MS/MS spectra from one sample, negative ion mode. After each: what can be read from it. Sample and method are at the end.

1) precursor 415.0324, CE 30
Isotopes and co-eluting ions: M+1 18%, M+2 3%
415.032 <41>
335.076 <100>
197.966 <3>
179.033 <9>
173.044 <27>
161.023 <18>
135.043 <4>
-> Best ion formula, uncertain: C16H15O11S-. Confidence 0.58. It comes off at 1.6 min.
Peaks:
- 135.043 = C8H7O2-
- 161.023 = C9H5O3-
- 173.044 = C7H9O5-
- 179.033 = C9H7O4-
- 335.076 = C16H15O8- (SO3 lost)
- 415.032 = C16H15O11S- precursor
Chance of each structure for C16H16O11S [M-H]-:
- 27% O=C(C=Cc1ccc(O)c(O)c1)OC1CC(C(=O)O)=CC(O)C1OS(=O)(=O)O
- 73% something else

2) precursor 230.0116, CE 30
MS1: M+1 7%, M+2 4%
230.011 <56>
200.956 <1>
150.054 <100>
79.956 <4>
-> [M-H]- of C8H9NO5S; a weak lead is Paracetamol sulfate, CC(=O)Nc1ccc(OS(=O)(=O)O)cc1 or something close to it. Confidence 0.52. It comes off at 1.6 min.
Peaks:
- 150.054 = C8H8NO2- (SO3 lost)
- 230.011 = C8H8NO5S- precursor
Chance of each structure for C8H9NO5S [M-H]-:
- 35% Paracetamol sulfate, CC(=O)Nc1ccc(OS(=O)(=O)O)cc1
- 7% Benzeneacetamide-4-O-sulphate, NC(=O)Cc1ccc(OS(=O)(=O)O)cc1
- 5% (4-methoxycarbonylphenyl)sulfamic acid, COC(=O)c1ccc(NS(=O)(=O)O)cc1
- 53% something else

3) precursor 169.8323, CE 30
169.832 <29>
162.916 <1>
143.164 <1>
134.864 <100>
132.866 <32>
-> Likely inorganic or metal-containing ion. Confidence 0.65. It comes off at 1.5 min.

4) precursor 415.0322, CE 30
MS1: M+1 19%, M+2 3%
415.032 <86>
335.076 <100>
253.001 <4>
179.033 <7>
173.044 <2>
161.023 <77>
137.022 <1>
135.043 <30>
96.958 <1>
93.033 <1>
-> Best ion formula, uncertain: C16H15O11S-. Confidence 0.58. It comes off at 1.3 min.
Peaks:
- 135.043 = C8H7O2-
- 161.023 = C9H5O3-
- 179.033 = C9H7O4-
- 253.001 = C7H9O8S-
- 335.076 = C16H15O8- (SO3 lost)
- 415.032 = C16H15O11S- precursor
Chance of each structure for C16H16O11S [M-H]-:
- 27% O=C(C=Cc1ccc(O)c(O)c1)OC1CC(C(=O)O)=CC(O)C1OS(=O)(=O)O
- 73% something else

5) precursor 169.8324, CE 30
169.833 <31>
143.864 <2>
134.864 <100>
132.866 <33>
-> Likely inorganic or metal-containing ion. This scan alone may not settle the call. Confidence 0.78. It comes off at 1.6 min.

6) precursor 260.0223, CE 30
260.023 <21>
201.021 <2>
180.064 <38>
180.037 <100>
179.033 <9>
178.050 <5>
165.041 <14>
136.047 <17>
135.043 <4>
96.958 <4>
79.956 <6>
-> Likely formula C9H11NO6S ([M-H]-, ion C9H10NO6S-). Some main peaks are unassigned, so the spectrum may be mixed. The spectrum may be mixed. It comes off at 1.8 min.

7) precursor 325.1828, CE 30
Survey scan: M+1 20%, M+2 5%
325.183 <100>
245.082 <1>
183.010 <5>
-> Likely formula C18H30O3S ([M-H]-, ion C18H29O3S-). Class: Benzene and substituted derivatives. This scan alone may not settle the call. Confidence 0.84. It comes off at 1.3 min.
Peaks:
- 183.010 = C8H7O3S-
- 325.183 = C18H29O3S- precursor
Chance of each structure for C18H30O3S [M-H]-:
- 30% Dodecylbenzenesulfonic acid, CCCCCCCCCCCCc1ccc(S(=O)(=O)O)cc1
- 8% 4-dodecan-2-ylbenzenesulfonic acid, CCCCCCCCCCC(C)c1ccc(S(=O)(=O)O)cc1
- 6% 4-dodecan-3-ylbenzenesulfonic acid, CCCCCCCCCC(CC)c1ccc(S(=O)(=O)O)cc1
- 5% 4-(4,6,8-trimethylnonan-2-yl)benzenesulfonic acid, CC(C)CC(C)CC(C)CC(C)c1ccc(S(=O)(=O)O)cc1
- 4% 3-dodecylbenzenesulfonic acid, CCCCCCCCCCCCc1cccc(S(=O)(=O)O)c1
- 47% something else

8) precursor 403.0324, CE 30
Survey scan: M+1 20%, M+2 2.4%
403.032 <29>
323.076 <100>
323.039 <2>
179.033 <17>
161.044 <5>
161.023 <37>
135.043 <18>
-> Best ion formula, uncertain: C15H15O11S-. Confidence 0.64. It comes off at 1.4 min.
Peaks:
- 135.043 = C8H7O2-
- 161.023 = C9H5O3-
- 161.044 = C6H9O5-
- 179.033 = C9H7O4-
- 323.076 = C15H15O8- (SO3 lost)
- 403.032 = C15H15O11S- precursor
Chance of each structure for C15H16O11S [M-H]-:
- 7% O=C(C=Cc1ccc(O)c(O)c1)OCC(O)C1CC(OS(=O)(=O)O)C(=O)O1 (in silico)
- 3% O=C(C=Cc1ccc(O)c(O)c1)OCC(OS(=O)(=O)O)C1CC(O)C(=O)O1 (in silico)
- 90% something else

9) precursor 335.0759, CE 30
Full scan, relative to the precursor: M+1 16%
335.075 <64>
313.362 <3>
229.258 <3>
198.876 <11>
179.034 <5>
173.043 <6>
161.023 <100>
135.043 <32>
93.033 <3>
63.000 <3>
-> Likely formula C16H16O8 ([M-H]-, ion C16H15O8-). Class: Cinnamic acids and derivatives. Confidence 0.86. It comes off at 1.7 min.
Peaks:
- 135.043 = C8H7O2-
- 161.023 = C9H5O3-
- 173.043 = C7H9O5-
- 179.034 = C9H7O4-
- 335.075 = C16H15O8- precursor
Chance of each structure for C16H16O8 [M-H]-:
- 10% 3-Caffeoylquinic acid lactone, O=C(C=Cc1ccc(O)c(O)c1)OC1CC2(O)CC(OC2=O)C1O
- 9% 4-Caffeoyl-1,5-quinide, O=C(C=Cc1ccc(O)c(O)c1)OC1C(O)CC2(O)CC1OC2=O
- 4% 4-o-caffeoylshikimic acid, O=C(C=Cc1ccc(O)c(O)c1)OC1C(O)C=C(C(=O)O)CC1O
- 4% Dactylifric acid, O=C(C=Cc1ccc(O)c(O)c1)OC1C=C(C(=O)O)CC(O)C1O
- 3% O=C(C=Cc1ccc(O)c(O)c1)OC1CC2(O)CC(O)C1OC2=O
- 70% something else

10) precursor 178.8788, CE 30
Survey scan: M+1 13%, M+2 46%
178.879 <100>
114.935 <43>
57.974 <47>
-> Likely inorganic or metal-containing ion. This scan alone may not settle the call. Confidence 0.77. It comes off at 1.2 min.

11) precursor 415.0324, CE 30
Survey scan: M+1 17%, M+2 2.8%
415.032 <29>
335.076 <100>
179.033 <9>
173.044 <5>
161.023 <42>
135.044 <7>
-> Best ion formula, uncertain: C16H15O11S-. Confidence 0.58. It comes off at 1.6 min.
Peaks:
- 135.044 = C8H7O2-
- 161.023 = C9H5O3-
- 173.044 = C7H9O5-
- 179.033 = C9H7O4-
- 335.076 = C16H15O8- (SO3 lost)
- 415.032 = C16H15O11S- precursor
Chance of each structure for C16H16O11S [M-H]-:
- 27% O=C(C=Cc1ccc(O)c(O)c1)OC1CC(C(=O)O)=CC(O)C1OS(=O)(=O)O
- 73% something else

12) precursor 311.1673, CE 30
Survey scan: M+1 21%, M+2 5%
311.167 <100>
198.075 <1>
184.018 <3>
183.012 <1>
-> Best ion formula, uncertain: C17H27O3S-. Class: Benzene and substituted derivatives. Confidence 0.64. It comes off at 1.4 min.
Peaks:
- 184.018 = C8H8O3S-•
- 311.167 = C17H27O3S- precursor
Chance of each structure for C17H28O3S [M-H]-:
- 30% 4-undecan-2-ylbenzenesulfonic acid, CCCCCCCCCC(C)c1ccc(S(=O)(=O)O)cc1
- 5% 4-undecylbenzenesulfonic acid, CCCCCCCCCCCc1ccc(S(=O)(=O)O)cc1
- 65% something else

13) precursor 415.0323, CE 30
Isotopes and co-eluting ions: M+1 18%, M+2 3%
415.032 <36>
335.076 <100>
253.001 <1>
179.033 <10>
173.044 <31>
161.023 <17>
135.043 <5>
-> Best ion formula, uncertain: C16H15O11S-. Confidence 0.58. It comes off at 1.5 min.
Peaks:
- 135.043 = C8H7O2-
- 161.023 = C9H5O3-
- 173.044 = C7H9O5-
- 179.033 = C9H7O4-
- 335.076 = C16H15O8- (SO3 lost)
- 415.032 = C16H15O11S- precursor
Chance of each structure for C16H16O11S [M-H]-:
- 27% O=C(C=Cc1ccc(O)c(O)c1)OC1CC(C(=O)O)=CC(O)C1OS(=O)(=O)O
- 73% something else

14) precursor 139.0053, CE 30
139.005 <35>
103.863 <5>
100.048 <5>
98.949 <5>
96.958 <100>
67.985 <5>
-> Likely inorganic or metal-containing ion. Confidence 0.65. It comes off at 1.7 min.

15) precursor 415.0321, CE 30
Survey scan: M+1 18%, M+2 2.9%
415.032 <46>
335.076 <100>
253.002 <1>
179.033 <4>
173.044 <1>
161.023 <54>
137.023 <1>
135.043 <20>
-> Best ion formula, uncertain: C16H15O11S-. Confidence 0.58. It comes off at 1.4 min.
Peaks:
- 135.043 = C8H7O2-
- 161.023 = C9H5O3-
- 179.033 = C9H7O4-
- 335.076 = C16H15O8- (SO3 lost)
- 415.032 = C16H15O11S- precursor
Chance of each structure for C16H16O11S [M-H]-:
- 27% O=C(C=Cc1ccc(O)c(O)c1)OC1CC(C(=O)O)=CC(O)C1OS(=O)(=O)O
- 73% something else

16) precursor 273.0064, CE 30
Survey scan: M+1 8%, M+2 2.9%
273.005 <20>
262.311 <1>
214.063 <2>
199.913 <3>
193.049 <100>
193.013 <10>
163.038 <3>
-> Likely formula C10H10O7S ([M-H]-, ion C10H9O7S-). Confidence 0.76. It comes off at 1.3 min.
Peaks:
- 193.013 = C9H5O5- (CH4O2S lost)
- 193.049 = C10H9O4- (SO3 lost)
- 273.005 = C10H9O7S- precursor
Chance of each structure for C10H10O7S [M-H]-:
- 7% ferulic acid 4-sulfate, COc1cc(C=CC(=O)O)ccc1OS(=O)(=O)O
- 4% methyl 3-(4-hydroxy-3-sulfooxyphenyl)prop-2-enoate, COC(=O)C=Cc1ccc(O)c(OS(=O)(=O)O)c1
- 89% something else

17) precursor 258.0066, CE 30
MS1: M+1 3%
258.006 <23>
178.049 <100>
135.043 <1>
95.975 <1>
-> Tentatively 3-(3,4-dihydroxyphenyl)prop-2-enoylsulfamic acid, O=C(C=Cc1ccc(O)c(O)c1)NS(=O)(=O)O (C9H9NO6S, [M-H]-). Confidence 0.58. It comes off at 1.7 min.
Peaks:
- 178.049 = C9H8NO3- (SO3 lost)
- 258.006 = C9H8NO6S- precursor
Chance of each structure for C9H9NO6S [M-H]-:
- 58% 3-(3,4-dihydroxyphenyl)prop-2-enoylsulfamic acid, O=C(C=Cc1ccc(O)c(O)c1)NS(=O)(=O)O
- 42% something else

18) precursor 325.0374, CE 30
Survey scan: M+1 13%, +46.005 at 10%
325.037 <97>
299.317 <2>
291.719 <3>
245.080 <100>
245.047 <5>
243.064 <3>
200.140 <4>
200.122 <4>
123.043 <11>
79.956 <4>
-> Likely formula C14H14O7S ([M-H]-, ion C14H13O7S-). Confidence 0.84. It comes off at 1.3 min.
Peaks:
- 123.043 = C7H7O2-
- 245.080 = C14H13O4- (SO3 lost)
- 325.037 = C14H13O7S- precursor

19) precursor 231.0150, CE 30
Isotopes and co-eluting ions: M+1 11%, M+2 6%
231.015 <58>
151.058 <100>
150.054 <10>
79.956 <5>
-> Ion formula C8H8NO5S-; adduct and structure open. The selected precursor is its M+1 isotope peak. It comes off at 1.7 min.

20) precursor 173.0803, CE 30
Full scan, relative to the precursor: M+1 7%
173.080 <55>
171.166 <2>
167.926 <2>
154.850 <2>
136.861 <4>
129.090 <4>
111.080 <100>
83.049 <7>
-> [M-H]- of C8H14O4, probably Suberic acid, O=C(O)CCCCCCC(=O)O. Class: Fatty Acyls. Confidence 0.81. It comes off at 1.6 min.
Peaks:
- 83.049 = C5H7O- (C3H6O3 lost)
- 111.080 = C7H11O- (CH2O3 lost)
- 173.080 = C8H13O4- precursor
Chance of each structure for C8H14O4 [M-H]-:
- 81% Suberic acid, O=C(O)CCCCCCC(=O)O
- 19% something else

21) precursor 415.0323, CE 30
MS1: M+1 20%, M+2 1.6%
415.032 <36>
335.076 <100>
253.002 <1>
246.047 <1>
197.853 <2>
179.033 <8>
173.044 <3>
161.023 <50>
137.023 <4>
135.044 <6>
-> Best ion formula, uncertain: C16H15O11S-. Confidence 0.58. It comes off at 1.5 min.
Peaks:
- 135.044 = C8H7O2-
- 161.023 = C9H5O3-
- 179.033 = C9H7O4-
- 335.076 = C16H15O8- (SO3 lost)
- 415.032 = C16H15O11S- precursor
Chance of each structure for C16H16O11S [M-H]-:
- 27% O=C(C=Cc1ccc(O)c(O)c1)OC1CC(C(=O)O)=CC(O)C1OS(=O)(=O)O
- 73% something else

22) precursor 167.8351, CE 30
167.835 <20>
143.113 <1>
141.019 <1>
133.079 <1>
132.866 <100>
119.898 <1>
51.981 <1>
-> Likely inorganic or metal-containing ion. Confidence 0.65. It comes off at 1.3 min.

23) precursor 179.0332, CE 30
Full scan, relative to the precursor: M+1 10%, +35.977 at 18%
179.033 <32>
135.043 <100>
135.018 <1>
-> Likely formula C9H8O4 ([M-H]-, ion C9H7O4-). This scan alone may not settle the call. Confidence 0.83. It comes off at 1.7 min.
Peaks:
- 135.043 = C8H7O2- (CO2 lost)
- 179.033 = C9H7O4- precursor
Chance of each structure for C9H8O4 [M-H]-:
- 28% Caffeic acid, O=C(O)C=Cc1ccc(O)c(O)c1
- 4% COC(=O)c1ccc(C(=O)O)cc1
- 4% 2,3-Dihydroxycinnamic acid, O=C(O)C=Cc1cccc(O)c1O
- 64% something else

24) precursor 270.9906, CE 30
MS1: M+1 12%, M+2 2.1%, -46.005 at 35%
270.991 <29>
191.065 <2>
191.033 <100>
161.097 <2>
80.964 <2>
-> Ion formula C10H7O7S-; adduct and structure open. This scan alone may not settle the call. Confidence 0.95. It comes off at 1.2 min.
Peaks:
- 191.033 = C10H7O4- (SO3 lost)
- 270.991 = C10H7O7S- precursor

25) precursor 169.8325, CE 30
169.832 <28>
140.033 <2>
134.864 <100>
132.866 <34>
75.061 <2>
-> Likely inorganic or metal-containing ion. This scan alone may not settle the call. Confidence 0.77. It comes off at 1.6 min.

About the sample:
Organism: Homo sapiens
Acquired on: Thermo Q Exactive Plus Orbitrap
Preparation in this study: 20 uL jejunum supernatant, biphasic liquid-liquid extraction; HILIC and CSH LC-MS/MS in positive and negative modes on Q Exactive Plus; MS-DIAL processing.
Method: HILIC, negative mode
Material: jejunum lumen supernatant
Time: time point 16
Sample metadata: factor: Time point 16
Title: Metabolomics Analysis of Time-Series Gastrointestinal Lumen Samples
